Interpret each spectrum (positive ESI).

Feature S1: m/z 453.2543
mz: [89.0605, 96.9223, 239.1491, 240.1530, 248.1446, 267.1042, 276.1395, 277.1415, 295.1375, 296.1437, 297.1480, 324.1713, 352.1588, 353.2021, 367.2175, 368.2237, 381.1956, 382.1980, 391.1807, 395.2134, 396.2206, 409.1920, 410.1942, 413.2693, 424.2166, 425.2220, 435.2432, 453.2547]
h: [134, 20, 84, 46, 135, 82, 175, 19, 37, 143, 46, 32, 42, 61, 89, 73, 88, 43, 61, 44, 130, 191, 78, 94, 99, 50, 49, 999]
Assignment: By mass alone: 89.0605 C4H9O2+. No confident formula. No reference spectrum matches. Retention 25.0 min.

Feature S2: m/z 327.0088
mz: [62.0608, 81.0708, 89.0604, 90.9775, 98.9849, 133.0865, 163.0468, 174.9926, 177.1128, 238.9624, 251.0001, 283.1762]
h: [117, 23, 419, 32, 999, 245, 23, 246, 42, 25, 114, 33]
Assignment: Composition C9H19Cl3O4P+; not identified further. Retention 24.9 min.

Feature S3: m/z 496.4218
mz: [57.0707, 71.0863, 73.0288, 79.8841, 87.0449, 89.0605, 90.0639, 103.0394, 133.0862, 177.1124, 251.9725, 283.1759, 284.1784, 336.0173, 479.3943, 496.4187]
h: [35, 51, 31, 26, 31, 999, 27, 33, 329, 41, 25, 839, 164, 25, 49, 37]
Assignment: Likely formula C26H54O7 ([M+NH4]+, ion C26H58NO7+). Retention 25.0 min.
Possible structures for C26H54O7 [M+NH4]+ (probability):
  0.30 3,6,9,12,15,18-Hexaoxadotriacontan-1-ol, CCCCCCCCCCCCCCOCCOCCOCCOCCOCCOCCO
  0.07 CCCCCCCCCCCCC(C)OCCOCCOCCOCCOCCOCCO (in silico)
  0.63 none of these

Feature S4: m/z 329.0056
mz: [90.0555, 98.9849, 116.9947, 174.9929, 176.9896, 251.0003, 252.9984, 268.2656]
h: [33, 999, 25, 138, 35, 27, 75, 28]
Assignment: Composition C9H19Cl3O4P+; not identified further. The selected precursor is its M+2 isotope peak. Retention 24.9 min.

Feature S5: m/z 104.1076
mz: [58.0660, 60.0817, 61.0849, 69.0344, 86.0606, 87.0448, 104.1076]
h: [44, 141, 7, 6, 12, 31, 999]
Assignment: Losses from the precursor: C2H6O to 58.0660. Tentatively Choline, C[N+](C)(C)CCO (C5H14NO, [M]+). Likely class: Organonitrogen compounds. Retention 24.9 min.
Possible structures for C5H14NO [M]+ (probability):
  0.62 Choline, C[N+](C)(C)CCO
  0.38 none of these

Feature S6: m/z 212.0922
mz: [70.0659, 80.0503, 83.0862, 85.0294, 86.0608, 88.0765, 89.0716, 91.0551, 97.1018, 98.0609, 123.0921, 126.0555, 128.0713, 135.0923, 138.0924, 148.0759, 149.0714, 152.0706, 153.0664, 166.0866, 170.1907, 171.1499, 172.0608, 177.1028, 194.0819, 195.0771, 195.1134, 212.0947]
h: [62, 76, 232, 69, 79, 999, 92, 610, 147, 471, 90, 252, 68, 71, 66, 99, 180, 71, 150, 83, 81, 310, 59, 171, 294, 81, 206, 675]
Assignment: Losses from the precursor: H2O to 194.0819. By mass alone: 126.0555 C6H8NO2+, 98.0609 C5H8NO+, 97.1018 C7H13+, 91.0551 C7H7+, 88.0765 C4H10NO+, 83.0862 C6H11+. Ranked ion formulas (unconfirmed): C10H14NO4+ 0.94. Top candidate: [M+H]+ of C10H13NO4. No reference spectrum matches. Retention 24.8 min.

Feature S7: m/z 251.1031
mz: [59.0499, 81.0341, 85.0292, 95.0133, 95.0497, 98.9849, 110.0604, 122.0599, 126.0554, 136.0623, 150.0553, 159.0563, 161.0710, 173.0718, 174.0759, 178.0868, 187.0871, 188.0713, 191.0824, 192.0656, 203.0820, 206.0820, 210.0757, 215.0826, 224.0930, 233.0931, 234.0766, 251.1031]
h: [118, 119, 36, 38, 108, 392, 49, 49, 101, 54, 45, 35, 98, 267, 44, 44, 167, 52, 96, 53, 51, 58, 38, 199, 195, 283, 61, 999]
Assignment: Losses from the precursor: H2O to 233.0931, HCN to 224.0930, 2 H2O to 215.0826, CH2O2 + H2O to 187.0871. Composition C12H15N2O4+; not identified further. Retention 24.9 min.

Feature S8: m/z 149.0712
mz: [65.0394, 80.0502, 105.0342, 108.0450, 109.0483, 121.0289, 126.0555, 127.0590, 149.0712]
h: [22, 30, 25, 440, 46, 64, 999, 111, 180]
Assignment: Best ion formula, uncertain: C8H9N2O+. Some main peaks are unassigned, so the spectrum may be mixed. Retention 25.0 min.

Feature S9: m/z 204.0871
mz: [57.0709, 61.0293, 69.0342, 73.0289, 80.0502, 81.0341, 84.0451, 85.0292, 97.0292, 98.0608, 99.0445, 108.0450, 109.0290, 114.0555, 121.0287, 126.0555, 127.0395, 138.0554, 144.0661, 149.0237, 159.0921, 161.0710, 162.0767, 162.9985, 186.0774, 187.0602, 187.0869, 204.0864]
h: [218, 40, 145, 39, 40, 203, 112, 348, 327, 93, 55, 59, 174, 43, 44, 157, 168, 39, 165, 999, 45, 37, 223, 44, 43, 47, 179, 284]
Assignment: Losses from the precursor: C2H2O to 162.0767, C2H4O2 to 144.0661. Composition C8H14NO5+; not identified further. Retention 24.8 min.

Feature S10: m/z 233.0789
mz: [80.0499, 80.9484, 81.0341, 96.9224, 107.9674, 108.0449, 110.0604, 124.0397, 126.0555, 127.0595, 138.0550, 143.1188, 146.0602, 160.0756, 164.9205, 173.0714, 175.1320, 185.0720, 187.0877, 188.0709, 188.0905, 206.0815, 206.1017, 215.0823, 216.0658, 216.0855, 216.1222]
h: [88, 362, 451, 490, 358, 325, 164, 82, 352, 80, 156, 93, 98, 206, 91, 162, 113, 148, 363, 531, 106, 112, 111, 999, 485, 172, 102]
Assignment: By mass alone: 126.0555 C6H8NO2+, 124.0397 C6H6NO2+, 110.0604 C6H8NO+, 108.0449 C6H6NO+, 81.0341 C5H5O+, 80.0499 C5H6N+. No confident formula. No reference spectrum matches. Retention 24.9 min.

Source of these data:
Source: Cyrtopodium glutiniferum
Instrument: Q Exactive Plus
Preparation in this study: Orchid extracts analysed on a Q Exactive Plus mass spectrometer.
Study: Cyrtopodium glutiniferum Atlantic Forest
